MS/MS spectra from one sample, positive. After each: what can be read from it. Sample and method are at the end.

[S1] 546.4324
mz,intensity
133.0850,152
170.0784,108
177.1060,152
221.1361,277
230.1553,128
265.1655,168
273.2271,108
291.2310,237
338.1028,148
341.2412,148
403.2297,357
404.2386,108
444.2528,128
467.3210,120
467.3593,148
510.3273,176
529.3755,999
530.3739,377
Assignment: Ion formula probably C30H60NO7+. This scan alone may not settle the call. Observed at 386 s.

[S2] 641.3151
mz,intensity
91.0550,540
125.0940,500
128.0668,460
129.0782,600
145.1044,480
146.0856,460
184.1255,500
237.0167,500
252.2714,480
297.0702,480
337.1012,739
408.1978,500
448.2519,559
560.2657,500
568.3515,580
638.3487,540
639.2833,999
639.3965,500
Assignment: Ion formula probably C30H50NaO13+. This ion alone may not settle the call. Observed at 317 s.

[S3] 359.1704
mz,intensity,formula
105.0338,381,C7H5O+
149.0598,999,C9H9O2+
150.0626,129,
163.0754,345,C10H11O2+
164.0769,61,
Assignment: Ion formula probably C17H27O8+. This ion alone may not settle the call. Estimated probability 0.64. Observed at 325 s.

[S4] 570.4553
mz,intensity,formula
133.0873,55,
221.1379,49,C10H21O5+
227.2010,999,C14H27O2+
228.2032,127,
229.2050,44,
271.2265,43,C16H31O3+
279.1541,41,
535.3248,65,
553.3434,43,
553.3961,343,
554.3978,151,
567.2205,45,
568.4550,44,
Assignment: Ion formula probably C29H64NO9+. This spectrum alone may not be enough to confirm it. Estimated probability 0.63. Observed at 378 s.
Structure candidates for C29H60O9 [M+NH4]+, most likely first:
- CCCCCCCCCCCCCOCCOCCOCCOCCOCCOCCOCCOCCO 23%
- CCCCCCCCCCCC(C)OCCOCCOCCOCCOCCOCCOCCOCCO 8%
- CC(C)CCCCCCCCCCOCCOCCOCCOCCOCCOCCOCCOCCO 3%
- none of these 66%

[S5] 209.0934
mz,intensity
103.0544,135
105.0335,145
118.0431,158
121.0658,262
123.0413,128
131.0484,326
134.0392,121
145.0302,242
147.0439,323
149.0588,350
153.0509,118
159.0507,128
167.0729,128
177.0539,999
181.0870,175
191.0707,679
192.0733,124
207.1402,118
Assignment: Ion formula probably C10H13N2O3+. This scan alone may not settle the call. Observed at 179 s.

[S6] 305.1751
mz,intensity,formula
100.0095,55,
122.0365,114,
126.0231,47,
129.1017,47,
137.0600,999,C8H9O2+
138.0623,100,
139.0616,61,
152.0646,55,
159.0954,47,
164.0833,51,
179.0674,53,C10H11O3+
232.0630,57,
234.0419,49,
273.1092,94,
274.1329,59,
285.2795,75,
303.1391,53,
303.2741,53,
Assignment: Ion formula probably C18H25O4+. Estimated probability 0.83. Observed at 127 s.

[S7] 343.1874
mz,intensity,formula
105.0344,453,C7H5O+
157.1395,40,
163.0762,999,C10H11O2+
164.0793,182,
165.0832,80,
171.0992,75,C9H15O3+
183.1004,87,C10H15O3+
281.1727,64,
299.1404,42,
310.1685,40,
341.2119,43,
Assignment: Ion formula probably C21H27O4+. This scan alone may not settle the call. Estimated probability 0.78. Observed at 89 s.

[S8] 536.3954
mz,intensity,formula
133.0883,46,
149.1305,42,C11H17+
309.2784,371,C20H37O2+
310.2837,81,
436.3588,45,
453.3926,66,C28H53O4+
457.3507,999,C26H49O6+
458.3517,212,
459.3628,142,C26H51O6+
524.8726,174,
525.3716,92,
527.3494,96,
527.8470,64,
528.3531,54,
533.3837,200,
533.8818,209,
534.3835,103,
534.8804,62,
Assignment: Ion formula probably C31H54NO6+. Estimated probability 0.51. Observed at 452 s.

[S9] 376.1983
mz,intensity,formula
105.0336,227,C7H5O+
107.9637,59,
109.1029,59,
119.0818,67,
149.0602,999,C9H9O2+
150.0629,174,
249.1454,62,C15H21O3+
267.1572,146,C15H23O4+
267.1887,84,
290.1105,65,
299.0852,59,
305.0389,65,
329.2782,67,
337.1004,87,
343.2629,81,
356.2242,67,
358.3061,62,
359.2137,70,
Assignment: Likely formula C17H26O8 ([M+NH4]+, ion C17H30NO8+). Class: Benzene and substituted derivatives. This scan alone may not settle the call. Estimated probability 0.76. Observed at 326 s.

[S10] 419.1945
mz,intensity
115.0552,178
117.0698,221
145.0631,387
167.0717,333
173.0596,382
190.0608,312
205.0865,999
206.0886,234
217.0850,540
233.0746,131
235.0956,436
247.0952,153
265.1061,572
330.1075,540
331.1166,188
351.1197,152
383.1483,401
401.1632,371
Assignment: Likely metal adduct ion. Estimated probability 0.56. Observed at 181 s.

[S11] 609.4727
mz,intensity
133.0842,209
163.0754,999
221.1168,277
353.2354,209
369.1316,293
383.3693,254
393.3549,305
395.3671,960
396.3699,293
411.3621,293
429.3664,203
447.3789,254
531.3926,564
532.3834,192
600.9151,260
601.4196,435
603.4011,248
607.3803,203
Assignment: Ion formula probably C34H66NaO7+. This ion alone may not settle the call. Observed at 423 s.

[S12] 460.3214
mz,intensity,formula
95.0829,58,
133.0850,61,C6H13O3+
145.0180,64,
195.1211,274,C8H19O5+
250.1817,61,C15H24NO2+
267.1785,61,C12H27O6+
287.1680,64,
310.0067,114,
315.1826,167,
316.1772,74,
321.2030,61,
362.2567,61,
363.3116,999,C20H43O5+
364.3124,300,
380.3369,98,
441.3168,85,
457.3037,64,
458.1596,61,
Assignment: Ion formula probably C22H47NNaO7+. This ion alone may not settle the call. Estimated probability 0.64. Observed at 385 s.

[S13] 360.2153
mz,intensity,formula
105.0333,283,C7H5O+
106.0357,42,
163.0760,999,C10H11O2+
164.0778,110,
230.1174,48,C14H16NO2+
265.1063,40,
Assignment: Ion formula probably C21H30NO4+. This ion alone may not settle the call. Estimated probability 0.67. Observed at 86 s.

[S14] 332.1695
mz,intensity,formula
105.0352,248,
106.0400,55,
149.0599,999,C9H9O2+
150.0641,245,
151.0659,44,
295.1956,40,
313.2048,43,
Assignment: Ion formula probably C15H26NO7+. This spectrum alone may not be enough to confirm it. Estimated probability 0.59. Observed at 53 s.

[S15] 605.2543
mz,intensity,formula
174.0483,221,
189.0523,205,
215.0534,196,
263.1216,213,C13H20NaO4+
265.1028,327,
269.0807,254,C16H13O4+
321.0972,213,
353.0909,205,
365.1336,999,C20H22NaO5+
366.1331,319,
380.1648,205,
492.5434,221,
495.2121,205,C23H36NaO10+
496.1831,344,
587.3277,286,
602.7236,205,
603.1484,254,
603.2057,327,
Assignment: Ion formula probably C29H42NaO12+. This ion alone may not settle the call. Estimated probability 0.73. Observed at 160 s.

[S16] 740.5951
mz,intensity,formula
107.0900,43,
133.0866,63,
147.1182,43,
177.1109,62,
192.1094,43,
309.2791,999,C20H37O2+
310.2833,332,
311.2811,44,
337.1106,49,
441.3602,79,
573.3912,46,
615.4481,60,
621.8492,46,
723.5221,293,
724.5295,195,
736.3922,60,
737.3943,58,
738.3986,93,
Assignment: Ion formula probably C43H83NO6P+. This ion alone may not settle the call. Estimated probability 0.62. Observed at 460 s.

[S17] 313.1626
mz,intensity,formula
91.0547,148,C7H7+
104.0742,89,
105.0333,363,C7H5O+
109.0966,107,
121.0269,78,
135.1181,92,
147.1158,85,C11H15+
149.0235,326,
149.0596,999,C9H9O2+
150.0632,141,
167.1072,78,C10H15O2+
167.1406,78,
170.0759,78,
197.0515,78,
269.1321,81,C12H22NaO5+
277.2133,118,
285.1737,89,
311.1948,104,
Assignment: Ion formula probably C14H26NaO6+. This spectrum alone may not be enough to confirm it. Estimated probability 0.60. Observed at 374 s.

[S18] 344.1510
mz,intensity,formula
105.0327,321,C7H5O+
106.0369,64,
155.0692,98,C8H11O3+
159.9054,43,
163.0760,999,C10H11O2+
164.0746,103,
167.0405,48,
181.0448,46,
214.0875,43,C13H12NO2+
224.0941,45,
240.2327,64,
245.9078,48,
251.0838,70,
255.1451,41,
277.0603,41,
291.0755,64,
309.2063,70,
327.2198,41,
Assignment: Ion formula probably C19H22NO5+. Estimated probability 0.84. Observed at 288 s.

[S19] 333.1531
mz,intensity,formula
105.0334,212,C7H5O+
123.0435,76,C7H7O2+
137.0582,225,C8H9O2+
146.0571,60,
149.0595,999,C9H9O2+
150.0636,131,
167.0720,307,
182.0731,81,
188.0703,186,
225.1582,66,
229.0954,66,
259.0396,71,
268.0756,68,
277.0772,63,
288.0994,60,
291.1242,81,
313.1766,105,
316.1108,73,
Assignment: Ion formula probably C15H25O8+. This scan alone may not settle the call. Estimated probability 0.75. Observed at 134 s.

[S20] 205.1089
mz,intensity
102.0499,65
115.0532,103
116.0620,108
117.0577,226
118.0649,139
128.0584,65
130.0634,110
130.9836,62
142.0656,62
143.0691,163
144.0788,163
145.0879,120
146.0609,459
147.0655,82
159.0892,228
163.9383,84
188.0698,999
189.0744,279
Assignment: Likely calcium adduct ion: CaC6H19N3O2+. This scan alone may not settle the call. Estimated probability 0.70. Observed at 49 s.

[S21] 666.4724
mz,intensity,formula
99.0077,79,C4H3O3+
124.9995,148,C2H6O4P+
125.0962,100,C8H13O+
133.0843,100,
166.0678,82,
184.0732,999,
185.0779,126,
221.1375,148,
243.1560,88,C13H23O4+
316.2267,100,C20H30NO2+
354.0729,110,
417.3179,82,C23H45O6+
434.8658,94,
663.3079,82,
663.3670,94,
663.4720,91,
663.9331,116,
664.4500,88,
Assignment: Tentatively the lipid PS O-28:0 (C34H68NO9P, [M+H]+). Estimated probability 0.58. Observed at 385 s.

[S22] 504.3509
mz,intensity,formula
109.0674,67,
117.0909,74,C6H13O2+
134.0862,113,
177.1122,266,C8H17O4+
189.0544,69,
257.2451,96,C16H33O2+
392.1852,89,
406.2386,109,C17H37NNaO8+
407.3377,999,C22H47O6+
408.3392,360,
409.3466,116,
424.3607,306,
425.3645,104,
469.3211,81,
485.3551,133,
486.3459,79,
501.0278,69,
502.3725,121,
Assignment: Ion formula probably C24H51NNaO8+. This ion alone may not settle the call. Estimated probability 0.68. Observed at 391 s.

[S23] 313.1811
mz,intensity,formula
95.0579,71,
103.0537,68,C8H7+
105.0338,380,C7H5O+
106.0694,71,
107.0854,71,C8H11+
109.0655,155,C7H9O+
123.0478,68,
137.0642,68,
147.1160,83,C11H15+
149.0602,999,C9H9O2+
167.1511,137,
183.1072,71,
209.0699,89,
216.0981,83,
233.1332,74,C18H17+
248.1046,74,
296.1320,74,
311.1793,83,
Assignment: Ion formula probably C20H25O3+. Estimated probability 0.88. Observed at 204 s.

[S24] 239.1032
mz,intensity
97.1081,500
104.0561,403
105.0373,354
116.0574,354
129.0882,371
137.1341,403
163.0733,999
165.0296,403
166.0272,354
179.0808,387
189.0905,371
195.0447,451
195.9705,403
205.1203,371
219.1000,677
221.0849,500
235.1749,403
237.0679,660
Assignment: Ion formula probably C11H15N2O4+. This scan alone may not settle the call. Observed at 155 s.

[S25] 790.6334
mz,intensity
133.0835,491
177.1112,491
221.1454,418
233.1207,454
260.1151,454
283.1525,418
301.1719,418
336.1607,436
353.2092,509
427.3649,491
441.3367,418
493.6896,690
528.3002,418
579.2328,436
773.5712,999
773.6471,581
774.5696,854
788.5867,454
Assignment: Ion formula probably C44H89NO8P+. This scan alone may not settle the call. Observed at 391 s.

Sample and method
Organism or sample type: Homo sapiens
Instrument: maXis
Material: skin swab
Data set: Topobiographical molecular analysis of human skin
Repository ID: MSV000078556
